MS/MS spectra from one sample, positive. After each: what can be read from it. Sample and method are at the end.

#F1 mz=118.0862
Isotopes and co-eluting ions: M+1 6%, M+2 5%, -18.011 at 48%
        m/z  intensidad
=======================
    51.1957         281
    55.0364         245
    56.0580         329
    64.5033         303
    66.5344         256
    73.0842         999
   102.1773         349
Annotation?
Ion formula C5H12NO2+; adduct and structure open. Some main peaks are unassigned, so the spectrum may be mixed. Elutes at 20 s. CE 53.

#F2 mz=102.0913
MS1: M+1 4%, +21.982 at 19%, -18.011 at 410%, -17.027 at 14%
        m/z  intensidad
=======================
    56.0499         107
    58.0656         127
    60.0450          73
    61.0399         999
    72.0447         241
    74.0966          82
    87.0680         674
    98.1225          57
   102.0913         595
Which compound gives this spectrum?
Ion formula C5H12NO+; adduct and structure open. Elutes at 33 s. CE 53.

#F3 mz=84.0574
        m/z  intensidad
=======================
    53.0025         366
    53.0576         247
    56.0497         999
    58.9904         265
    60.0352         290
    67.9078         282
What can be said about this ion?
Ion C3H6N3+, likely [M+H]+ of C3H5N3; structure open. The spectrum may be mixed. Elutes at 178 s. CE 53.

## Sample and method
Acquired on: Thermo Q Exactive Orbitrap
Preparation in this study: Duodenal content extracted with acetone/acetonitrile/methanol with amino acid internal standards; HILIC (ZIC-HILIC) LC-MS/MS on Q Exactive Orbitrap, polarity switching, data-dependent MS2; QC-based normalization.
Run details: run type: pooled QC; treatment group: Quality Control; sample source: Quality Control; material: Duodenum; chromatography: HILIC; Merck SeQuant ZIC-HILIC (150 x 2.1 mm, 5 µm)
Study: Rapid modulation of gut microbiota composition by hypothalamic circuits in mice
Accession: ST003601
